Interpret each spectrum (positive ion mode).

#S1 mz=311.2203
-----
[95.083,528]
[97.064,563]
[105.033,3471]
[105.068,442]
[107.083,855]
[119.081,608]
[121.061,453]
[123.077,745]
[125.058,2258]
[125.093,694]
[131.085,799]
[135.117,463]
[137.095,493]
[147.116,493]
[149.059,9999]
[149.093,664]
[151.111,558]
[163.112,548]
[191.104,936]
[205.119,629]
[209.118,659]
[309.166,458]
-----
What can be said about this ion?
Ion formula C18H31O4+; adduct and structure open. A better scan would help confirm this. Estimated probability 0.90. Retention time: 263 s.
Annotated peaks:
  209.118: C12H17O3+
  163.112: C11H15O+
  151.111: C10H15O+
  149.059: C9H9O2+
  147.116: C11H15+
  137.095: C9H13O+
  135.117: C10H15+
  131.085: C10H11+
  125.058: C7H9O2+
  105.033: C7H5O+
  97.064: C6H9O+

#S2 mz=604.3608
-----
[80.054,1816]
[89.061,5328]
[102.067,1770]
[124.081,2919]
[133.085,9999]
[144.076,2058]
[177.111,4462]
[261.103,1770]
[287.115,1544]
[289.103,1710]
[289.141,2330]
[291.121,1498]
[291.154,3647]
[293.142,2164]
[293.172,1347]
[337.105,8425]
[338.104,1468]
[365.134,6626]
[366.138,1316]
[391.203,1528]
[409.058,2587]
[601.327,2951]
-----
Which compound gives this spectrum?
Low-mass fragments fit 89.061 C4H9O2+. Often a marker: 89.061 (polyethylene glycol unit); isomers are possible. Retention time: 247 s.

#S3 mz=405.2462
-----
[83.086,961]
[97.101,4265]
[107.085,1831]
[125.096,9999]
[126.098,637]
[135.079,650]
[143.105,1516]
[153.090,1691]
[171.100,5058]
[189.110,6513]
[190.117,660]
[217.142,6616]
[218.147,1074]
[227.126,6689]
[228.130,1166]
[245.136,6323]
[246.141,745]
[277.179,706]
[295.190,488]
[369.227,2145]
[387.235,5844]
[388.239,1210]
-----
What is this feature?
Ion formula probably C20H37O8+. Retention time: 281 s.
Annotated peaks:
  387.235: C20H35O7+ (loss of H2O)
  369.227: C20H33O6+ (loss of 2 H2O)
  295.190: C17H27O4+
  277.179: C17H25O3+
  245.136: C12H21O5+
  227.126: C12H19O4+
  217.142: C11H21O4+
  189.110: C9H17O4+
  153.090: C9H13O2+
  125.096: C8H13O+
  107.085: C8H11+
  97.101: C7H13+
  83.086: C6H11+

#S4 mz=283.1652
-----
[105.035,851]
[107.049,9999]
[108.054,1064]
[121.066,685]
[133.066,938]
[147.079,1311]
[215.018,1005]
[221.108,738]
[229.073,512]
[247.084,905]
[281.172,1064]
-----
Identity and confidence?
Candidate ion formulas, none certain: C14H23N2O4+, score 0.20. Retention time: 252 s.

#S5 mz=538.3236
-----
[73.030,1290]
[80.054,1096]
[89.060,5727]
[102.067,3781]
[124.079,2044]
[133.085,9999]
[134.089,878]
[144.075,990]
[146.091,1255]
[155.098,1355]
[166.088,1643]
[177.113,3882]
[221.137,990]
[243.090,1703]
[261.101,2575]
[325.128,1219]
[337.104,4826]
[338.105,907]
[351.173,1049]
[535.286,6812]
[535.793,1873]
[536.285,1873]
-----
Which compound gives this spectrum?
Low-mass fragments fit 144.075 C5H10N3O2+, 89.060 C4H9O2+, 73.030 C3H5O2+. Often a marker: 89.060 (polyethylene glycol unit); isomers are possible. Retention time: 240 s.

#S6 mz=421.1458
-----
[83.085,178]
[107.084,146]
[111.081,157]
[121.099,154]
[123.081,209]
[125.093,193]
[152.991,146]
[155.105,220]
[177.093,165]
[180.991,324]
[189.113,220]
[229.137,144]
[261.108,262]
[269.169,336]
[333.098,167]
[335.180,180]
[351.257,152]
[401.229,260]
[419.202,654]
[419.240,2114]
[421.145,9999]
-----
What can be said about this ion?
Ion formula probably C19H26NaO9+. A better scan would help confirm this. Retention time: 269 s.

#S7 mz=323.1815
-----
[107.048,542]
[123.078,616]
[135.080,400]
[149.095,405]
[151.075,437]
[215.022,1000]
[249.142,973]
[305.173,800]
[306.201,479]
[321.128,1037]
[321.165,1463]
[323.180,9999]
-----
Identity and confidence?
Ion formula C16H28NaO5+; adduct and structure open. A better scan would help confirm this. Retention time: 246 s.

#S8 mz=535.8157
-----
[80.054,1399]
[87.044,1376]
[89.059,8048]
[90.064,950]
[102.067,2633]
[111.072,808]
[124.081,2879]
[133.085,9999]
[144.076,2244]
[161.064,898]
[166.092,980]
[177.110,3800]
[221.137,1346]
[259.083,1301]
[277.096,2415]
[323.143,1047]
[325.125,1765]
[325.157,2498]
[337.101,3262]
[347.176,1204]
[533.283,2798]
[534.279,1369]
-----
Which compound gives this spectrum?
Low-mass fragments fit 89.059 C4H9O2+, 87.044 C4H7O2+. Often a marker: 89.059 (polyethylene glycol unit); isomers are possible. Retention time: 239 s.

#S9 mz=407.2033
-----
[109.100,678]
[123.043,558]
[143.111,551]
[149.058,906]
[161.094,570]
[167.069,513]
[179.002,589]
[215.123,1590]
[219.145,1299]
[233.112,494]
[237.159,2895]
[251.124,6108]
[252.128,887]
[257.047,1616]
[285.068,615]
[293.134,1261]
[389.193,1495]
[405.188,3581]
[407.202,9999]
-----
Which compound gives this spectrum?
Likely formula C20H32O7 ([M+Na]+, ion C20H32NaO7+). Retention time: 249 s.

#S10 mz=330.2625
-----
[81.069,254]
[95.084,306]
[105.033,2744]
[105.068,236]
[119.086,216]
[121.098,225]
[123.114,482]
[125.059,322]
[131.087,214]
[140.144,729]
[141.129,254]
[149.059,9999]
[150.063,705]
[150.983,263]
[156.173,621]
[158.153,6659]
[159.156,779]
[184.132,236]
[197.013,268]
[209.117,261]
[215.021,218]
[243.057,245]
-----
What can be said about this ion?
Likely formula C18H35NO4 ([M+H]+, ion C18H36NO4+). A better scan would help confirm this. Estimated probability 0.71. Retention time: 270 s.
Annotated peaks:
  158.153: C9H20NO+
  149.059: C9H9O2+
  140.144: C9H18N+
  105.033: C7H5O+

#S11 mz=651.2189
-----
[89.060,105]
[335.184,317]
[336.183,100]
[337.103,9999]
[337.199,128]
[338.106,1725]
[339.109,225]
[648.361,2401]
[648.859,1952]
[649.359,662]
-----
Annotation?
Ion formula probably C36H36NaO10+. Estimated probability 0.87. Retention time: 249 s.

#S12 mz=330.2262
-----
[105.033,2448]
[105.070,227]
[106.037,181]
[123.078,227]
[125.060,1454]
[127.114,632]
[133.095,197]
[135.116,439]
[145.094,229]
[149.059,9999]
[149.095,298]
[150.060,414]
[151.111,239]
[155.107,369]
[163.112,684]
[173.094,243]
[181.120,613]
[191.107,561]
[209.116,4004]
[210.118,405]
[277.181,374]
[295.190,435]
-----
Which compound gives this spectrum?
Likely formula C17H28O5 ([M+NH4]+, ion C17H32NO5+). A better scan would help confirm this. Estimated probability 0.76. Retention time: 260 s.
Annotated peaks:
  295.190: C17H27O4+ (loss of H2O + NH3)
  163.112: C11H15O+
  149.059: C9H9O2+
  135.116: C10H15+
  125.060: C7H9O2+
  105.033: C7H5O+

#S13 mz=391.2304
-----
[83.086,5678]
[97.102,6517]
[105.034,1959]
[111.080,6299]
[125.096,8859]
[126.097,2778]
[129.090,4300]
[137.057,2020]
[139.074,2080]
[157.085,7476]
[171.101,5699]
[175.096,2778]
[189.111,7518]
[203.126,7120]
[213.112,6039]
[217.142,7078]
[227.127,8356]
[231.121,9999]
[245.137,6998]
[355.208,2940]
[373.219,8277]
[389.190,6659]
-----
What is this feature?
Ion formula probably C19H35O8+. Retention time: 266 s.
Annotated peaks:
  373.219: C19H33O7+ (loss of H2O)
  245.137: C12H21O5+
  231.121: C11H19O5+
  227.127: C12H19O4+
  217.142: C11H21O4+
  213.112: C11H17O4+
  203.126: C10H19O4+
  189.111: C9H17O4+
  175.096: C8H15O4+
  171.101: C9H15O3+
  157.085: C8H13O3+
  139.074: C8H11O2+
  129.090: C7H13O2+
  125.096: C8H13O+
  111.080: C7H11O+
  105.034: C7H5O+
  97.102: C7H13+
  83.086: C6H11+

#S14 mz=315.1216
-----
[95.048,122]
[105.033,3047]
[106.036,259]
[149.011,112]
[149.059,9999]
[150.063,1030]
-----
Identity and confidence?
Likely Diethylene glycol dibenzoate, O=C(OCCOCCOC(=O)c1ccccc1)c1ccccc1 (C18H18O5, [M+H]+). A better scan would help confirm this. Estimated probability 0.84. Retention time: 243 s.
Annotated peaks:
  149.059: C9H9O2+ (piece *CCOC(=O)c1ccccc1)
  105.033: C7H5O+ benzoyl
Ranked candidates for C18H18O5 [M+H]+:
  Diethylene glycol dibenzoate, O=C(OCCOCCOC(=O)c1ccccc1)c1ccccc1 0.84
  not listed 0.16

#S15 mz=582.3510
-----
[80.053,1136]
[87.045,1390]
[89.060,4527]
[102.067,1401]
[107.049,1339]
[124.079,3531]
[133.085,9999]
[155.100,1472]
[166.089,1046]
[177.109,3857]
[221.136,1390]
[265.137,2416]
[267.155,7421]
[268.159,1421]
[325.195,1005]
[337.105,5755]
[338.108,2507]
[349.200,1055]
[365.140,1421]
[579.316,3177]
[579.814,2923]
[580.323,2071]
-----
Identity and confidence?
Ion formula probably C38H48NO4+. This ion alone may not settle the call. Retention time: 245 s.

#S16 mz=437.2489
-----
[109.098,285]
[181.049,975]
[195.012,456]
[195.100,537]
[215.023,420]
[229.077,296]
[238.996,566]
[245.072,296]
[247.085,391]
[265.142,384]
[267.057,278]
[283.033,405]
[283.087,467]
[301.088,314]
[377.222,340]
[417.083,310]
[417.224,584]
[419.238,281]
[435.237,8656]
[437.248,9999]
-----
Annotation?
Ion formula probably C22H38NaO7+. A better scan would help confirm this. Retention time: 252 s.

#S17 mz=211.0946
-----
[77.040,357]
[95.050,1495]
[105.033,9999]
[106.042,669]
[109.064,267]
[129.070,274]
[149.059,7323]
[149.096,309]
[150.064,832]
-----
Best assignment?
Likely 2-(2-Hydroxyethoxy)ethyl benzoate, O=C(OCCOCCO)c1ccccc1 (C11H14O4, [M+H]+). Likely class: Benzene and substituted derivatives. Estimated probability 0.75. Retention time: 247 s.
Annotated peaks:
  149.059: C9H9O2+ (piece *CCOC(=O)c1ccccc1)
  105.033: C7H5O+ benzoyl
  95.050: C6H7O+
Ranked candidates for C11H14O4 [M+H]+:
  2-(2-Hydroxyethoxy)ethyl benzoate, O=C(OCCOCCO)c1ccccc1 0.75
  not listed 0.25

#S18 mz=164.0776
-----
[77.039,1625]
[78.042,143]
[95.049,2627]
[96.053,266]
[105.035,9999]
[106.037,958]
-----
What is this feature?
Ion formula C10H11O2+; adduct and structure open. The selected precursor is its M+1 isotope peak. Estimated probability 0.92. Retention time: 272 s.

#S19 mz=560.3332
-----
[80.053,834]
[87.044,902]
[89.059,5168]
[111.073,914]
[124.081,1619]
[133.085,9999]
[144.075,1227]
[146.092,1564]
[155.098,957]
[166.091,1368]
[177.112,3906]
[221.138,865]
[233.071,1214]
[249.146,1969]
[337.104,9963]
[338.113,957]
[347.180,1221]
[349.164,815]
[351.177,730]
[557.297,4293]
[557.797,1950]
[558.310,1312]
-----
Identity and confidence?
Low-mass fragments fit 89.059 C4H9O2+, 87.044 C4H7O2+. Often a marker: 89.059 (polyethylene glycol unit); isomers are possible. Retention time: 242 s.

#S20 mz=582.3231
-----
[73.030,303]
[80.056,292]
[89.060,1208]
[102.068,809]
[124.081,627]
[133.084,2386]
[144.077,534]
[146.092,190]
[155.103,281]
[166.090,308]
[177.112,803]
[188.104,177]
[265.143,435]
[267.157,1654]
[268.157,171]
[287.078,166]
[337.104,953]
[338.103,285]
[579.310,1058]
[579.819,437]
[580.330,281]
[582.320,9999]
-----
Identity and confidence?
Low-mass fragments fit 89.060 C4H9O2+, 73.030 C3H5O2+. Often a marker: 89.060 (polyethylene glycol unit); isomers are possible. Retention time: 244 s.

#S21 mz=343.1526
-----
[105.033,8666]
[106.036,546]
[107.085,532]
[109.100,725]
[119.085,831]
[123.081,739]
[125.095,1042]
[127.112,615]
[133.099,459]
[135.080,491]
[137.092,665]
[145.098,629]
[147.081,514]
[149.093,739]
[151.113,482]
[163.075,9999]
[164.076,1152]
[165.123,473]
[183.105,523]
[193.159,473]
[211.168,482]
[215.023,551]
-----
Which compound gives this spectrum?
Likely formula C20H22O5 ([M+H]+, ion C20H23O5+). Estimated probability 0.78. Retention time: 259 s.
Annotated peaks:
  163.075: C10H11O2+
  151.113: C10H15O+
  147.081: C10H11O+
  135.080: C9H11O+
  127.112: C8H15O+
  125.095: C8H13O+
  123.081: C8H11O+
  119.085: C9H11+
  109.100: C8H13+
  107.085: C8H11+
  105.033: C7H5O+
Ranked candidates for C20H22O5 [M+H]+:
  Di(propylene glycol) dibenzoate, CC(COCC(C)OC(=O)c1ccccc1)OC(=O)c1ccccc1 0.30
  2-(2-benzoyloxypropoxy)propyl benzoate, CC(COC(=O)c1ccccc1)OCC(C)OC(=O)c1ccccc1 0.16
  3-(3-benzoyloxypropoxy)propyl benzoate, O=C(OCCCOCCCOC(=O)c1ccccc1)c1ccccc1 0.12
  2-(1-benzoyloxypropan-2-yloxy)propyl benzoate, CC(COC(=O)c1ccccc1)OC(C)COC(=O)c1ccccc1 0.08
  not listed 0.34

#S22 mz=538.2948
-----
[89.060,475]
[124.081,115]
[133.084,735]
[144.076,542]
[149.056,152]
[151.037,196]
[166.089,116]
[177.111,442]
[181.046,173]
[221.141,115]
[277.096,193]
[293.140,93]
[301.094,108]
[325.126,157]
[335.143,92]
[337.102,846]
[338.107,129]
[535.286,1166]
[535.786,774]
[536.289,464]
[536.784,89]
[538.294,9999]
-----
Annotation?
Low-mass fragments fit 89.060 C4H9O2+. Often a marker: 89.060 (polyethylene glycol unit); isomers are possible. Retention time: 238 s.

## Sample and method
Organism or sample type: Homo sapiens
Instrument: maXis
Preparation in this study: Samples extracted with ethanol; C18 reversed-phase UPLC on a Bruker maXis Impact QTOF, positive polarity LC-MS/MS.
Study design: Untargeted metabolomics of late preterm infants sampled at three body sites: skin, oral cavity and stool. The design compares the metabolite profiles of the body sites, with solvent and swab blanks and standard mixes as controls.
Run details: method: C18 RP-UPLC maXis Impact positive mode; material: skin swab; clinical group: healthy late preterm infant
